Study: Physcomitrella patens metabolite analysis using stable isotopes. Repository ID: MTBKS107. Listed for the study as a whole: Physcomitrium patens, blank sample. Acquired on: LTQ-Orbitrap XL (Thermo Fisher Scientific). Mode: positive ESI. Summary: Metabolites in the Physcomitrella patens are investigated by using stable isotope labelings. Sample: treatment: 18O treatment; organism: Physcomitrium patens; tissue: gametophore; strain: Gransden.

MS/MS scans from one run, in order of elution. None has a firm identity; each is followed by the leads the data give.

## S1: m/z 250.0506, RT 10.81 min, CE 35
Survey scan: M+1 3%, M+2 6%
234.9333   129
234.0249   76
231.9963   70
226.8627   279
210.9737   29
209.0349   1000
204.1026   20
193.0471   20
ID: Reads as inorganic or metal-containing ion. A better scan would help confirm this.

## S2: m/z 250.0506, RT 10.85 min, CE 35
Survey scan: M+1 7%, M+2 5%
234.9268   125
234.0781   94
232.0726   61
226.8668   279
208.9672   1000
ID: Reads as inorganic or metal-containing ion.

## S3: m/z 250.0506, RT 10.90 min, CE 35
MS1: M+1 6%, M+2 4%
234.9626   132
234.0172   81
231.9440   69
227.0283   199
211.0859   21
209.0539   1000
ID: Reads as inorganic or metal-containing ion. A better scan would help confirm this.

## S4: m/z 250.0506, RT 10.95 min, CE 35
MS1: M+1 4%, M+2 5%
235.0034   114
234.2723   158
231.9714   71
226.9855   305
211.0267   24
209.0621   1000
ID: Reads as inorganic or metal-containing ion. A better scan would help confirm this.

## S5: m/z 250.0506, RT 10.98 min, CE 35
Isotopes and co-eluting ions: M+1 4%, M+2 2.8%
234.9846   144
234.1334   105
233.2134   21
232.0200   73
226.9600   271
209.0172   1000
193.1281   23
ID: Reads as inorganic or metal-containing ion. A better scan would help confirm this.

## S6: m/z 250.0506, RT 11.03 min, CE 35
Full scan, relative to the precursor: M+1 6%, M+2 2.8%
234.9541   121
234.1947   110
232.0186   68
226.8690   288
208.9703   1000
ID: Reads as inorganic or metal-containing ion.

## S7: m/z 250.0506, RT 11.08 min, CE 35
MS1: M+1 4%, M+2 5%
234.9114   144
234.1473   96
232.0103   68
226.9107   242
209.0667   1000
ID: Reads as inorganic or metal-containing ion. A better scan would help confirm this.

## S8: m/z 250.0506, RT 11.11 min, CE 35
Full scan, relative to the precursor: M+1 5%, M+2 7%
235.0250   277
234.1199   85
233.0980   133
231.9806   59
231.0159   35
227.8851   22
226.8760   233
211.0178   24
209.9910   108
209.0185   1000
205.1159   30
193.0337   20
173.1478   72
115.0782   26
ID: Reads as inorganic or metal-containing ion. A better scan would help confirm this.

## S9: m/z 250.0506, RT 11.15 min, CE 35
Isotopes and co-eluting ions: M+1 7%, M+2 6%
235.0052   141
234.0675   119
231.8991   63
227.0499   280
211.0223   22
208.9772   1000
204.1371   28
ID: Reads as inorganic or metal-containing ion. A better scan would help confirm this.

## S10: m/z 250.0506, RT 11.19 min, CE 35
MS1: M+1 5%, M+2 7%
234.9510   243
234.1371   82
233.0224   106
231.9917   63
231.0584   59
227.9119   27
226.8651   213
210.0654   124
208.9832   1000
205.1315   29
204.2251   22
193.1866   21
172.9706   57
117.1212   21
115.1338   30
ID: Reads as inorganic or metal-containing ion. A better scan would help confirm this.

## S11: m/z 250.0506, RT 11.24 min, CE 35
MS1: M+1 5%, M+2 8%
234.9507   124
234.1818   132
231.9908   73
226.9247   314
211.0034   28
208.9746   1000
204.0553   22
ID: Reads as inorganic or metal-containing ion. A better scan would help confirm this.

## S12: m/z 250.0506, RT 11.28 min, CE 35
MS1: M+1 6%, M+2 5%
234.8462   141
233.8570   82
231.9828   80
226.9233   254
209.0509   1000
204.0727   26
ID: Reads as inorganic or metal-containing ion. A better scan would help confirm this.

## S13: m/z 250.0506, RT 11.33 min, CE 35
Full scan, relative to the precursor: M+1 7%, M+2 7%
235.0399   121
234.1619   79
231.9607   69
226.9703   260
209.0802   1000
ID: Reads as inorganic or metal-containing ion. A better scan would help confirm this.

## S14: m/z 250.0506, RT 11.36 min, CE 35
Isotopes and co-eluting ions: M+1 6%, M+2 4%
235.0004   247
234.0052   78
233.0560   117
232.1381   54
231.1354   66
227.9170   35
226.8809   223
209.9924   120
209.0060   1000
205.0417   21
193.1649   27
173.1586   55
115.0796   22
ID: Reads as inorganic or metal-containing ion. A better scan would help confirm this.

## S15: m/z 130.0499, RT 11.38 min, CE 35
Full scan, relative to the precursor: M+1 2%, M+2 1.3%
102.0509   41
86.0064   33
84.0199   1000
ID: Tentative composition C5H8NO3+.

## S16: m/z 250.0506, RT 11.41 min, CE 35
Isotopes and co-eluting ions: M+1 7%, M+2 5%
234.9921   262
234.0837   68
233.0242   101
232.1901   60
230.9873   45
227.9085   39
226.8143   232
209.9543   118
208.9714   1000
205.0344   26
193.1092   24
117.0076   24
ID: Reads as inorganic or metal-containing ion. A better scan would help confirm this.

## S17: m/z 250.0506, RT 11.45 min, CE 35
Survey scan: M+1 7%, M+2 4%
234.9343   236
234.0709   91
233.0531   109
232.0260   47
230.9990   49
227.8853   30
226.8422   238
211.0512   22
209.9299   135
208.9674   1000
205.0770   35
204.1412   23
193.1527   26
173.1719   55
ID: Reads as inorganic or metal-containing ion. A better scan would help confirm this.

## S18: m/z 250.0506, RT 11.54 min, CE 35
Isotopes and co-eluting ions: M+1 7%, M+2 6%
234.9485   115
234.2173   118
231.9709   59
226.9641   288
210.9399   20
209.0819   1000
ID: Reads as inorganic or metal-containing ion. A better scan would help confirm this.

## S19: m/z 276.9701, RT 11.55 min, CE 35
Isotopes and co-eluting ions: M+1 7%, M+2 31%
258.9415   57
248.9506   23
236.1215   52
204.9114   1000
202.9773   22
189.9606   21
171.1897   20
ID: Reads as inorganic or metal-containing ion.

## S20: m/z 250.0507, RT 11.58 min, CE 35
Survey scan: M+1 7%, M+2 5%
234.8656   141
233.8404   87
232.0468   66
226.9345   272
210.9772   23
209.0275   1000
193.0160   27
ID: Reads as inorganic or metal-containing ion. A better scan would help confirm this.

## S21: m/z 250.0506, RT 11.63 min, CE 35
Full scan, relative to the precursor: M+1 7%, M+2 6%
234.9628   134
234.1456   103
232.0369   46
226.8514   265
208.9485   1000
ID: Reads as inorganic or metal-containing ion. A better scan would help confirm this.

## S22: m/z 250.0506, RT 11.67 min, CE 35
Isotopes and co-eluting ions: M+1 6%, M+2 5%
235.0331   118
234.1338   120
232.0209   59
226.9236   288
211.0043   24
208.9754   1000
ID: Reads as inorganic or metal-containing ion.
